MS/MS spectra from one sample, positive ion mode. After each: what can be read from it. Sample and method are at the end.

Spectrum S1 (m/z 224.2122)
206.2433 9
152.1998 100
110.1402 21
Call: Ion formula C13H26N3+; adduct and structure open. A better scan would help confirm this. Some main peaks are unassigned, so the spectrum may be mixed. RT 88.3 min.

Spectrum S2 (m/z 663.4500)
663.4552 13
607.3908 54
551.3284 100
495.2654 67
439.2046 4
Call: Losses from the precursor: C4H8 to 607.3908. Likely Tris(2,4-di-tert-butylphenyl)phosphate, CC(C)(C)c1ccc(OP(=O)(Oc2ccc(C(C)(C)C)cc2C(C)(C)C)Oc2ccc(C(C)(C)C)cc2C(C)(C)C)c(C(C)(C)C)c1 (C42H63O4P, [M+H]+). Class: Organic phosphoric acids and derivatives. Estimated probability 0.80. RT 88.4 min.
Candidates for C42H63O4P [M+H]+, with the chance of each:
  0.80 Tris(2,4-di-tert-butylphenyl)phosphate, CC(C)(C)c1ccc(OP(=O)(Oc2ccc(C(C)(C)C)cc2C(C)(C)C)Oc2ccc(C(C)(C)C)cc2C(C)(C)C)c(C(C)(C)C)c1
  0.04 tris(3,5-ditert-butylphenyl) phosphate, CC(C)(C)c1cc(OP(=O)(Oc2cc(C(C)(C)C)cc(C(C)(C)C)c2)Oc2cc(C(C)(C)C)cc(C(C)(C)C)c2)cc(C(C)(C)C)c1
  0.16 something else

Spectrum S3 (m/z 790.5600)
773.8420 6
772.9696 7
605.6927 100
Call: Ion formula C42H81NO10P+; adduct and structure open. A better scan would help confirm this. Some main peaks are unassigned, so the spectrum may be mixed. RT 88.5 min.

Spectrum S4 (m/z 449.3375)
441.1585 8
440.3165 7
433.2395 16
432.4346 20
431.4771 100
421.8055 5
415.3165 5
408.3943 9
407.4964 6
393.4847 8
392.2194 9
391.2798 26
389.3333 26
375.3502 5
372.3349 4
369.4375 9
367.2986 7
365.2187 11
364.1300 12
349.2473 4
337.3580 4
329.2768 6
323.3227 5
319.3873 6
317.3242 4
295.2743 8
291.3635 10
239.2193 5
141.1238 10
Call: Tentative composition C26H45N2O4+. A better scan would help confirm this. Some main peaks are unassigned, so the spectrum may be mixed. RT 88.5 min.

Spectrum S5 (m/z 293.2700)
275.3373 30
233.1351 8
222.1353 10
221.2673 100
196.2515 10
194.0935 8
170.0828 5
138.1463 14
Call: Ion formula C17H33N4+; adduct and structure open. A better scan would help confirm this. Some main peaks are unassigned, so the spectrum may be mixed. RT 88.6 min.

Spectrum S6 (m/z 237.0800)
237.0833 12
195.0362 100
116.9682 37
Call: Likely calcium adduct ion: CaC8H21O3S+. Estimated probability 0.93. RT 88.6 min.

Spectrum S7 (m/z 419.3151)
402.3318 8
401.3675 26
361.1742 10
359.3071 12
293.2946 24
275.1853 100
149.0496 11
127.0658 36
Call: Tentative composition C26H43O4+. A better scan would help confirm this. Some main peaks are unassigned, so the spectrum may be mixed. RT 88.8 min.

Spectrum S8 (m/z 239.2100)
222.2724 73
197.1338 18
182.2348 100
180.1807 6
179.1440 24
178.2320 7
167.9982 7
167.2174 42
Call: Ion formula C14H27N2O+; adduct and structure open. A better scan would help confirm this. Some main peaks are unassigned, so the spectrum may be mixed. RT 88.9 min.

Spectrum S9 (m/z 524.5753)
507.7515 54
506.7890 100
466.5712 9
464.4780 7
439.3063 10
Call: Tentative composition C35H74NO+. RT 88.9 min.

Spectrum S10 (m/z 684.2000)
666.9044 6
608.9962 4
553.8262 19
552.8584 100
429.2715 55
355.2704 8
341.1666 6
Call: Reads as siloxane background ion. A better scan would help confirm this. Estimated probability 0.93. RT 89.0 min.

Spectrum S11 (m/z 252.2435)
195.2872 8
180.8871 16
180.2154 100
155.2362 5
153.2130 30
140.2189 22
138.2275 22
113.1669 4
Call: Ion formula C15H30N3+; adduct and structure open. A better scan would help confirm this. Some main peaks are unassigned, so the spectrum may be mixed. RT 89.0 min.

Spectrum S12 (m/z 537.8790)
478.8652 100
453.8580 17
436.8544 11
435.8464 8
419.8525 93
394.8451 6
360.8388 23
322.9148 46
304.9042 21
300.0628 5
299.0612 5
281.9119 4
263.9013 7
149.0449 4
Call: Reads as inorganic or metal-containing ion. Estimated probability 0.80. RT 89.0 min.

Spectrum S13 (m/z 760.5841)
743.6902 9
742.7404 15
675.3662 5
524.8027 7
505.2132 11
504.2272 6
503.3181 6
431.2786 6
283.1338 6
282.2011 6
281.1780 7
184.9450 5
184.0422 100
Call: Ion formula C42H83NO8P+; adduct and structure open. A better scan would help confirm this. RT 89.1 min.

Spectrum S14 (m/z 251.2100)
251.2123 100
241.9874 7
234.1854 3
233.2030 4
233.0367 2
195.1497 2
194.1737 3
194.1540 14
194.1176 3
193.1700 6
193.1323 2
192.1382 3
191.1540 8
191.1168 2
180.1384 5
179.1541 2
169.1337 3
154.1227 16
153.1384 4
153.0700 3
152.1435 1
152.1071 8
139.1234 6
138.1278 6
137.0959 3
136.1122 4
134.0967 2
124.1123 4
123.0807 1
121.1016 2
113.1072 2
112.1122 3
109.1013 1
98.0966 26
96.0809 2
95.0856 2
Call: Losses from the precursor: C3H9N to 192.1382. Low-mass fragments fit 153.1384 C9H17N2+, 138.1278 C9H16N+, 98.0966 C6H12N+. Ranked ion formulas (unconfirmed): C15H27N2O+ (score 0.86, explains 88%). Top candidate: [M+H]+ of C15H26N2O. RT 89.1 min.

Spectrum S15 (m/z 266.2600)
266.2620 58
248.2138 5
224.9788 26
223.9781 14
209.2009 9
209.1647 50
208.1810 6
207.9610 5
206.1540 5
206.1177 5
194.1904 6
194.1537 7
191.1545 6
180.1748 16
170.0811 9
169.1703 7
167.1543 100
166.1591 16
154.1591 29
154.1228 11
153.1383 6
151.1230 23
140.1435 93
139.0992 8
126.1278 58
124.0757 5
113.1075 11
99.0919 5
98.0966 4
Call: Low-mass fragments fit 167.1543 C10H19N2+, 140.1435 C9H18N+, 126.1278 C8H16N+. RT 89.1 min.

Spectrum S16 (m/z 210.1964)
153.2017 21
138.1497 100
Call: Ion formula C12H24N3+; adduct and structure open. A better scan would help confirm this. Some main peaks are unassigned, so the spectrum may be mixed. RT 89.1 min.

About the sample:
Source: Homo sapiens
Instrument: LTQ Orbitrap Velos
Sample metadata: time: 48 h; treatment: icMERS-CoV infection; method: lipidomics LC-MS/MS positive mode, HSS T3 column, LTQ Orbitrap Velos; material: primary human airway epithelial cells
Project: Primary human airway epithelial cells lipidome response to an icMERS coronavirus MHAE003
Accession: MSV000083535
